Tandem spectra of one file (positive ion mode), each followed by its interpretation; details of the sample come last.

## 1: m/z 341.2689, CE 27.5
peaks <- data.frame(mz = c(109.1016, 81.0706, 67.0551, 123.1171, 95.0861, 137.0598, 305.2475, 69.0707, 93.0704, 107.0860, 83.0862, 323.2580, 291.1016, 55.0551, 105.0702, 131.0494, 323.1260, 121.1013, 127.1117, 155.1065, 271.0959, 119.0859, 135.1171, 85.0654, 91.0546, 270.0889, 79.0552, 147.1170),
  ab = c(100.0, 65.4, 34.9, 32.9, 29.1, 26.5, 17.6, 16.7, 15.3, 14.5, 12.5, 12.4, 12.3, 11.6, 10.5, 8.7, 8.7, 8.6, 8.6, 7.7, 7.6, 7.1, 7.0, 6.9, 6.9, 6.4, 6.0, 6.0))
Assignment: Ion C20H37O4+, likely [M+H]+ of C20H36O4; structure open.
Peak formulas, by exact mass: 55.0551: C4H7+ | 67.0551: C5H7+ | 69.0707: C5H9+ | 79.0552: C6H7+ | 81.0706: C6H9+ | 83.0862: C6H11+ | 85.0654: C5H9O+ | 91.0546: C7H7+ | 93.0704: C7H9+ | 95.0861: C7H11+ | 105.0702: C8H9+ | 107.0860: C8H11+ | 109.1016: C8H13+ | 119.0859: C9H11+ | 121.1013: C9H13+ | 123.1171: C9H15+ | 127.1117: C8H15O+ | 131.0494: C9H7O+ | 135.1171: C10H15+ | 137.0598: C8H9O2+ | 147.1170: C11H15+ loss of C9H22O4 | 155.1065: C9H15O2+ loss of C11H22O2 | 305.2475: C20H33O2+ loss of 2 H2O | 323.2580: C20H35O3+ loss of H2O

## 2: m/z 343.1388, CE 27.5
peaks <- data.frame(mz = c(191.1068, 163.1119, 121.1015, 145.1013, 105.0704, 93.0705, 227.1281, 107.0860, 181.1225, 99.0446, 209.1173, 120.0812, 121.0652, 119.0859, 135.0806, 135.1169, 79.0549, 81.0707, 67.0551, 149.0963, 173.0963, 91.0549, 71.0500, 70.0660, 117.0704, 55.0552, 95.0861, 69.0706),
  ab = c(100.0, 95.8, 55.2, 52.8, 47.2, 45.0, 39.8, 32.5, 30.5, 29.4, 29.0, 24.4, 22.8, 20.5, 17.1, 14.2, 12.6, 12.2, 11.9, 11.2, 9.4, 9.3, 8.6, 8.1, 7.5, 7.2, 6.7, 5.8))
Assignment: Ranked ion formulas (unconfirmed): C16H23O8+ (89% of fragment height). If right, neutral C16H22O8, [M+H]+. Assuming C16H23O8+: fragment formulas: 227.1281 C12H19O4+, 209.1173 C12H17O3+, 191.1068 C12H15O2+, 181.1225 C11H17O2+, 173.0963 C12H13O+, 163.1119 C11H15O+, 149.0963 C10H13O+, 145.1013 C11H13+, 135.1169 C10H15+, 135.0806 C9H11O+, 121.1015 C9H13+, 121.0652 C8H9O+, 119.0859 C9H11+, 117.0704 C9H9+, 107.0860 C8H11+, 105.0704 C8H9+, 99.0446 C5H7O2+, 95.0861 C7H11+, 93.0705 C7H9+, 91.0549 C7H7+, 81.0707 C6H9+, 79.0549 C6H7+, 71.0500 C4H7O+, 69.0706 C5H9+, 67.0551 C5H7+, 55.0552 C4H7+.

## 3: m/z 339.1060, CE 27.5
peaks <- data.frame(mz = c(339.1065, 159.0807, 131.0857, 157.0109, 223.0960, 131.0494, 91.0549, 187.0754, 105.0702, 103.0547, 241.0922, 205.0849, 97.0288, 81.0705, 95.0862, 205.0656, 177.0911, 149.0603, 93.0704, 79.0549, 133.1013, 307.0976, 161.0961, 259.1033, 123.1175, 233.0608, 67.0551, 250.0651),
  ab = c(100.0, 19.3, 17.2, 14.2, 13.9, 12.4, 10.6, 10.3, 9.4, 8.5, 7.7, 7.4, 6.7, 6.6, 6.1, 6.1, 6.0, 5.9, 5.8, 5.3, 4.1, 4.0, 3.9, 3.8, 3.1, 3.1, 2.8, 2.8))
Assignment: Small ions: 161.0961 C11H13O+, 133.1013 C10H13+, 131.0857 C10H11+, 123.1175 C9H15+, 105.0702 C8H9+, 103.0547 C8H7+, 97.0288 C5H5O2+, 95.0862 C7H11+, 93.0704 C7H9+, 91.0549 C7H7+, 81.0705 C6H9+, 79.0549 C6H7+. Ranked ion formulas (unconfirmed): C14H20NaO8+ (85% of fragment height).

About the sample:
Species named by the depositors: Solanum nigrum
Mass spectrometer: Q Exactive
Study: Reference metabolome of Solanum nigrum, several tissues, redundant spectra removed
